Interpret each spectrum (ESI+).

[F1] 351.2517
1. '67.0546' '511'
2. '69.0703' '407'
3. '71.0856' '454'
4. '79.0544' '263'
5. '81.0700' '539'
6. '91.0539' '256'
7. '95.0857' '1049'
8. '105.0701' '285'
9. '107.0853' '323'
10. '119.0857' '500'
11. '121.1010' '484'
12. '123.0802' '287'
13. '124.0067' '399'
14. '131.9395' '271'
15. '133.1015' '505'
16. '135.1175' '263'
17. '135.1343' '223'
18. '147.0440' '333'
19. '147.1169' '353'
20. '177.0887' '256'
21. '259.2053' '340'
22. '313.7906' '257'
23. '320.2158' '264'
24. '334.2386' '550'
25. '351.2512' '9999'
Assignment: Tentatively the lipid MG 18:4 (C21H34O4, [M+H]+). Observed at 4.9 min.
Peaks: 351.2512 precursor; 259.2053 C18H27O+ (loss of C3H8O3); 147.1169 C11H15+; 147.0440 C9H7O2+; 135.1175 C10H15+; 133.1015 C10H13+; 123.0802 C8H11O+; 121.1010 C9H13+; 119.0857 C9H11+; 107.0853 C8H11+; 105.0701 C8H9+; 95.0857 C7H11+; 91.0539 C7H7+; 81.0700 C6H9+; 79.0544 C6H7+; 71.0856 C5H11+; 69.0703 C5H9+; 67.0546 C5H7+

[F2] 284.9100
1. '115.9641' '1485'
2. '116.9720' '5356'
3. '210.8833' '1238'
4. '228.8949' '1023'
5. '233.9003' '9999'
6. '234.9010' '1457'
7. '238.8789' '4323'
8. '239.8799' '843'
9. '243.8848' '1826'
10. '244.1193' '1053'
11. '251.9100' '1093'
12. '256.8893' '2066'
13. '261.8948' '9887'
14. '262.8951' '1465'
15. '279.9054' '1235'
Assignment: Likely inorganic or metal-containing ion. Observed at 5.9 min.

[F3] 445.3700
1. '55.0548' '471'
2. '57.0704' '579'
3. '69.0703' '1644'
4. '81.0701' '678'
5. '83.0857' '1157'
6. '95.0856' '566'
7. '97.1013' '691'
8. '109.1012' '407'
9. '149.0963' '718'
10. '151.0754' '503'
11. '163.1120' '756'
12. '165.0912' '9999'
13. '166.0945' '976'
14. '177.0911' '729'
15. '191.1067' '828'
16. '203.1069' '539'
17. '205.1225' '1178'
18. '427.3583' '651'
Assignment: Ion C29H49O3+, likely [M+H]+ of C29H48O3; structure open. Class: Prenol lipids. Observed at 5.7 min.
Candidates for C29H48O3 [M+H]+, with the chance of each: Cc1c(C)c2c(c(C)c1O)CC(=O)C(C)(CCCC(C)CCCC(C)CCCC(C)C)O2 0.09; Cc1c(C)c2c(c(C)c1O)CCC(C)(CCCC(C)CCCC(C)CCCC1(C)CO1)O2 (in silico) 0.07; Cc1c(C)c2c(c(C)c1O)CCC(C)(CCCC(C)CCCC(C)CCC1OC1(C)C)O2 (in silico) 0.03; not listed 0.81
Peaks: 427.3583 C29H47O2+ (loss of H2O); 205.1225 C13H17O2+; 203.1069 C13H15O2+; 191.1067 C12H15O2+; 177.0911 C11H13O2+; 165.0912 C10H13O2+; 163.1120 C11H15O+; 151.0754 C9H11O2+; 149.0963 C10H13O+; 109.1012 C8H13+; 97.1013 C7H13+; 95.0856 C7H11+; 83.0857 C6H11+; 81.0701 C6H9+; 69.0703 C5H9+; 57.0704 C4H9+; 55.0548 C4H7+

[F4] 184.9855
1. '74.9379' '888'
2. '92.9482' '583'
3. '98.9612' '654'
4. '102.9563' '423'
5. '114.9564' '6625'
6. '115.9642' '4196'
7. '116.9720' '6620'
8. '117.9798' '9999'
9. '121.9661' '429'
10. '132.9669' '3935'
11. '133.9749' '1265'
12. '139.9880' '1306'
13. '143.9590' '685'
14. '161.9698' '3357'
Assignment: Likely inorganic or metal-containing ion. Observed at 5.7 min.

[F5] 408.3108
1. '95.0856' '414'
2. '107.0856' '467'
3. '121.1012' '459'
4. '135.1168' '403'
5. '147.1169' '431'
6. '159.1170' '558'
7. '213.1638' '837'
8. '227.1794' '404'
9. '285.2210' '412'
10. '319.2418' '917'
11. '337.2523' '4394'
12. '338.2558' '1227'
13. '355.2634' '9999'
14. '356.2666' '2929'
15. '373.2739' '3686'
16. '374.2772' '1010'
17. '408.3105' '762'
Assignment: Tentatively 7alpha-hydroxy-3-oxo-5beta-cholan-24-oate, CC(CCC(=O)O)C1CCC2C3C(O)CC4CC(=O)CCC4(C)C3CCC12C or a related isomer (C24H38O4, [M+NH4]+). Class: Steroids and steroid derivatives. Observed at 5.0 min.
Candidates for C24H38O4 [M+NH4]+, with the chance of each: 7alpha-hydroxy-3-oxo-5beta-cholan-24-oate, CC(CCC(=O)O)C1CCC2C3C(O)CC4CC(=O)CCC4(C)C3CCC12C 0.41; 12alpha-hydroxy-3-oxo-5beta-cholan-24-oate, CC(CCC(=O)O)C1CCC2C3CCC4CC(=O)CCC4(C)C3CC(O)C12C 0.24; 3beta-Hydroxy-11-oxo-5beta-cholan-24-oic Acid, CC(CCC(=O)O)C1CCC2C3CCC4CC(O)CCC4(C)C3C(=O)CC12C 0.06; CC(CCC(=O)O)C1CCC2C3CC(=O)C4CC(O)CCC4(C)C3CCC12C 0.05; not listed 0.24
Peaks: 408.3105 precursor; 373.2739 C24H37O3+ (loss of H2O + NH3); 355.2634 C24H35O2+ (loss of 2 H2O + NH3); 337.2523 C24H33O+ (loss of H9NO3); 319.2418 C24H31+ (loss of H11NO4); 213.1638 C16H21+; 159.1170 C12H15+; 147.1169 C11H15+; 135.1168 C10H15+; 121.1012 C9H13+; 107.0856 C8H11+; 95.0856 C7H11+

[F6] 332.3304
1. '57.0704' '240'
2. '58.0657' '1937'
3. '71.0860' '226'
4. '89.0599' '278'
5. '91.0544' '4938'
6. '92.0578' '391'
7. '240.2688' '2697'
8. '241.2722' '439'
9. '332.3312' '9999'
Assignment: Likely Benzyl-dimethyl-tetradecylammonium, CCCCCCCCCCCCCC[N+](C)(C)Cc1ccccc1 or a close isomer (C23H42N, [M]+). Class: Benzene and substituted derivatives. Observed at 5.5 min.
Candidates for C23H42N [M]+, with the chance of each: Benzyl-dimethyl-tetradecylammonium, CCCCCCCCCCCCCC[N+](C)(C)Cc1ccccc1 0.82; not listed 0.18
Peaks: 332.3312 precursor; 240.2688 C16H34N+ (loss of C7H8); 91.0544 C7H7+; 71.0860 C5H11+; 58.0657 C3H8N+; 57.0704 C4H9+

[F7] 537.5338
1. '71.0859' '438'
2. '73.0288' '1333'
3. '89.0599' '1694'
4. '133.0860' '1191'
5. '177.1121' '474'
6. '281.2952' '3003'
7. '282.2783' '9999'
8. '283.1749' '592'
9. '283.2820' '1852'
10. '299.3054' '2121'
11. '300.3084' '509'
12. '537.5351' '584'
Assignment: Tentatively N-[2-(hexadecanoylamino)ethyl]hexadecanamide, CCCCCCCCCCCCCCCC(=O)NCCNC(=O)CCCCCCCCCCCCCCC or a related isomer (C34H68N2O2, [M+H]+). Class: Fatty Acyls. Observed at 5.8 min.
Candidates for C34H68N2O2 [M+H]+, with the chance of each: N-[2-(hexadecanoylamino)ethyl]hexadecanamide, CCCCCCCCCCCCCCCC(=O)NCCNC(=O)CCCCCCCCCCCCCCC 0.65; not listed 0.35
Peaks: 537.5351 precursor; 299.3054 C18H39N2O+; 282.2783 C18H36NO+; 281.2952 C18H37N2+; 73.0288 C3H5O2+; 71.0859 C5H11+

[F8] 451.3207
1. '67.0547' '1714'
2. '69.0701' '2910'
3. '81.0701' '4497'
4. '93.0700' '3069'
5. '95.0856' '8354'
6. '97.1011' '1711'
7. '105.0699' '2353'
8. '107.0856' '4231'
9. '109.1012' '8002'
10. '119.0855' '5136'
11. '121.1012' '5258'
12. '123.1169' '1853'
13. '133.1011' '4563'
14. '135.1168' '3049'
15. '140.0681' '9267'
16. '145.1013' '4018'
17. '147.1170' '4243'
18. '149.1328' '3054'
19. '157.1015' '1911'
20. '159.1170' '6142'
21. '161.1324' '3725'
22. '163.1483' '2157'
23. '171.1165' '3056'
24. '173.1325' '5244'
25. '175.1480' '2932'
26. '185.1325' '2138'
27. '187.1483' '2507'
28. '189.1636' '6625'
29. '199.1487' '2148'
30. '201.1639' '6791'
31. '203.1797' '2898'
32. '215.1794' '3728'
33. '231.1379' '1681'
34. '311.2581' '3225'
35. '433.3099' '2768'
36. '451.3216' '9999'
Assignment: Composition C30H43O3+; not identified further. Observed at 4.9 min.
Peaks: 451.3216 precursor; 433.3099 C30H41O2+ (loss of H2O); 311.2581 C19H35O3+; 231.1379 C15H19O2+; 215.1794 C16H23+; 203.1797 C15H23+; 201.1639 C15H21+; 199.1487 C15H19+; 189.1636 C14H21+; 187.1483 C14H19+; 185.1325 C14H17+; 175.1480 C13H19+; 173.1325 C13H17+; 171.1165 C13H15+; 163.1483 C12H19+; 161.1324 C12H17+; 159.1170 C12H15+; 157.1015 C12H13+; 149.1328 C11H17+; 147.1170 C11H15+; 145.1013 C11H13+; 135.1168 C10H15+; 133.1011 C10H13+; 123.1169 C9H15+; 121.1012 C9H13+; 119.0855 C9H11+; 109.1012 C8H13+; 107.0856 C8H11+; 105.0699 C8H9+; 97.1011 C7H13+; 95.0856 C7H11+; 93.0700 C7H9+; 81.0701 C6H9+; 69.0701 C5H9+; 67.0547 C5H7+

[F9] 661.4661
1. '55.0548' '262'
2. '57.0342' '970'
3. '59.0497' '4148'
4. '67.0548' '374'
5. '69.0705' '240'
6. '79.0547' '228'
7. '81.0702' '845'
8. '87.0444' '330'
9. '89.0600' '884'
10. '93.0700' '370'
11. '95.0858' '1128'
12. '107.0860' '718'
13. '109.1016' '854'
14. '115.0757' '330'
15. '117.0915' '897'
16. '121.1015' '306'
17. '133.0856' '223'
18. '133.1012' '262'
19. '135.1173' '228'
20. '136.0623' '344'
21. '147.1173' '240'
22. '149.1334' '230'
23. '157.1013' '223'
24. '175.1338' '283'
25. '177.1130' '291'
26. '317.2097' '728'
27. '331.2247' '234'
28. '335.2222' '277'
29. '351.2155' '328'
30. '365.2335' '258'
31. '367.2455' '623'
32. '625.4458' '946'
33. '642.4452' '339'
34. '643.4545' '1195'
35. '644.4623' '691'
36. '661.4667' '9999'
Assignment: Best ion formula, uncertain: C37H66NaO8+. Another ion of the same compound would help confirm this. Observed at 5.5 min.
Peaks: 661.4667 precursor; 644.4623 C37H65NaO7+•; 643.4545 C37H64NaO7+ (loss of H2O); 365.2335 C21H33O5+; 335.2222 C20H31O4+; 175.1338 C9H19O3+; 157.1013 C12H13+; 149.1334 C11H17+; 147.1173 C11H15+; 135.1173 C10H15+; 133.1012 C10H13+; 121.1015 C9H13+; 117.0915 C6H13O2+; 115.0757 C6H11O2+; 109.1016 C8H13+; 107.0860 C8H11+; 95.0858 C7H11+; 93.0700 C7H9+; 87.0444 C4H7O2+; 81.0702 C6H9+; 79.0547 C6H7+; 69.0705 C5H9+; 67.0548 C5H7+; 59.0497 C3H7O+; 57.0342 C3H5O+; 55.0548 C4H7+

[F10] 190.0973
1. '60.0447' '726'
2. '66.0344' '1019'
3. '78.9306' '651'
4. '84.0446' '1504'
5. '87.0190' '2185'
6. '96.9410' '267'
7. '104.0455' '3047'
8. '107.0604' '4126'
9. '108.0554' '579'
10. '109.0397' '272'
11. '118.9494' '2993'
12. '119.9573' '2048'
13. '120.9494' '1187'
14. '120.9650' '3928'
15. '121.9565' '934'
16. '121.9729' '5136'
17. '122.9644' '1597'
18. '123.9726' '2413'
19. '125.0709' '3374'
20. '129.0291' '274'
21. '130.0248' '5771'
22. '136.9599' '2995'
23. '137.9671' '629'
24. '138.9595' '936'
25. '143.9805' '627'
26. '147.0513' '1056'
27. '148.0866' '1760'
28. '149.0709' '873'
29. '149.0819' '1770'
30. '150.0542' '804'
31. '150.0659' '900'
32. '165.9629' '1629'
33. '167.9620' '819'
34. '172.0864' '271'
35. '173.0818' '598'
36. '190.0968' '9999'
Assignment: Best ion formula, uncertain: C10H12N3O+. Another ion of the same compound would help confirm this. Some main peaks are unassigned, so the spectrum may be mixed. Observed at 6.1 min.

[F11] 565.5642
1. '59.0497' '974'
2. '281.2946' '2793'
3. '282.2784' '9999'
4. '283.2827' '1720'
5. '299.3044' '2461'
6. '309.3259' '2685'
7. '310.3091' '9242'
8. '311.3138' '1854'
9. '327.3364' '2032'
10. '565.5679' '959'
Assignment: Likely N-[2-(hexadecanoylamino)ethyl]octadecanamide, CCCCCCCCCCCCCCCCCC(=O)NCCNC(=O)CCCCCCCCCCCCCCC or a close isomer (C36H72N2O2, [M+H]+). Class: Fatty Acyls. Observed at 5.8 min.
Candidates for C36H72N2O2 [M+H]+, with the chance of each: N-[2-(hexadecanoylamino)ethyl]octadecanamide, CCCCCCCCCCCCCCCCCC(=O)NCCNC(=O)CCCCCCCCCCCCCCC 0.73; not listed 0.27
Peaks: 565.5679 precursor; 327.3364 C20H43N2O+; 310.3091 C20H40NO+; 309.3259 C20H41N2+; 299.3044 C18H39N2O+; 282.2784 C18H36NO+; 281.2946 C18H37N2+; 59.0497 C3H7O+

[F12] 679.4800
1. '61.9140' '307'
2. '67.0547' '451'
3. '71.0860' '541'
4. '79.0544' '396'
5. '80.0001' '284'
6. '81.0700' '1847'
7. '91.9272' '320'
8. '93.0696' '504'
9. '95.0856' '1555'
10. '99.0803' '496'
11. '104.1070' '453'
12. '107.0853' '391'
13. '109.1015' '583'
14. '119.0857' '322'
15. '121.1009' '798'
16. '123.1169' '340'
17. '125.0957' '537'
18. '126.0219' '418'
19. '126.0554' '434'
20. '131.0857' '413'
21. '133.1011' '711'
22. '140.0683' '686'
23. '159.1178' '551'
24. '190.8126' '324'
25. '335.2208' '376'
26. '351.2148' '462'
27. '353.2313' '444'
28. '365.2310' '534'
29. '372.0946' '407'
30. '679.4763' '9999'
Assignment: By mass alone: 159.1178 C12H15+, 133.1011 C10H13+, 131.0857 C10H11+, 123.1169 C9H15+, 121.1009 C9H13+, 119.0857 C9H11+, 109.1015 C8H13+, 107.0853 C8H11+, 104.1070 C5H14NO+, 95.0856 C7H11+, 93.0696 C7H9+, 81.0700 C6H9+, 79.0544 C6H7+, 71.0860 C5H11+, 67.0547 C5H7+. No confident formula. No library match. Observed at 5.2 min.

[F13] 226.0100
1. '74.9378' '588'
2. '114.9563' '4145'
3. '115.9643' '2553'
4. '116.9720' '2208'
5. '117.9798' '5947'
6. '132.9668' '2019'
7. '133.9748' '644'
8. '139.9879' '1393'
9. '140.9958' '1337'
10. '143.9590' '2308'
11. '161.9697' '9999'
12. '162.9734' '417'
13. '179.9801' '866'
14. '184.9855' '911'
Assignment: Likely inorganic or metal-containing ion. Observed at 6.0 min.

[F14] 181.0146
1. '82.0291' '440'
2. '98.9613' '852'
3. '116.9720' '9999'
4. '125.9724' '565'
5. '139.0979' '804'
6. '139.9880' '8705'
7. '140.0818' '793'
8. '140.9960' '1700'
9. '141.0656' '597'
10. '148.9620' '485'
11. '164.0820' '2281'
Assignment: Reads as nickel adduct ion (NiC6H9N3+). Observed at 5.9 min.

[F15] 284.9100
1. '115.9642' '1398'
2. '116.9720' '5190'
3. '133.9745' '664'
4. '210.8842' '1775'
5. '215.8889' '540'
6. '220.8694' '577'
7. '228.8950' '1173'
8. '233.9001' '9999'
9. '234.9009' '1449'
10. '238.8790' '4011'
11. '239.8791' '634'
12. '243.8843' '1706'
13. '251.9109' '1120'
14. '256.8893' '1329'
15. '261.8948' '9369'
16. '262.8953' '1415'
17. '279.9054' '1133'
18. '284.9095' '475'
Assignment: Likely inorganic or metal-containing ion. Observed at 6.1 min.

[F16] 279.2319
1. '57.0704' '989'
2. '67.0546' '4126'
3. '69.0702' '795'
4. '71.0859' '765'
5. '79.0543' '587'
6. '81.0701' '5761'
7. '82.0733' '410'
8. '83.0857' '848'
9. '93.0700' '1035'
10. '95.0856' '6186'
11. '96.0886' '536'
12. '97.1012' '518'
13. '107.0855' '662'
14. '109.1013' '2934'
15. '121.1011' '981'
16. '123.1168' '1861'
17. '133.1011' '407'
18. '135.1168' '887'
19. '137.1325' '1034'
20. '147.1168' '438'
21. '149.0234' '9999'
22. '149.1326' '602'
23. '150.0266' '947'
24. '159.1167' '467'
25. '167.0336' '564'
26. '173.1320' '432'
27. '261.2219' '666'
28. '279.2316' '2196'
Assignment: Composition C18H31O2+; not identified further. Class: Fatty Acyls. Observed at 5.1 min.
Peaks: 279.2316 precursor; 261.2219 C18H29O+ (loss of H2O); 149.1326 C11H17+; 147.1168 C11H15+; 137.1325 C10H17+; 135.1168 C10H15+; 133.1011 C10H13+; 123.1168 C9H15+; 121.1011 C9H13+; 109.1013 C8H13+; 107.0855 C8H11+; 97.1012 C7H13+; 95.0856 C7H11+; 93.0700 C7H9+; 83.0857 C6H11+; 81.0701 C6H9+; 79.0543 C6H7+; 71.0859 C5H11+; 69.0702 C5H9+; 67.0546 C5H7+; 57.0704 C4H9+

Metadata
Organism or sample type: Mus musculus
MS platform: Q Exactive
Preparation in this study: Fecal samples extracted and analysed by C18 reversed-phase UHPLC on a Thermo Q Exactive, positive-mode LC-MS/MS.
Latitude and longitude as deposited: 42.06 N, 87.67 W
Method: C18 RP UHPLC, Q Exactive, positive mode
Material: feces
Treatment: sleep disruption
Strain: C57BL/6N
Time: day 2 of sleep disruption
Medium: regular chow diet
Data set: ONR MouseStudy
Tags: Sleep Disruption
Accession: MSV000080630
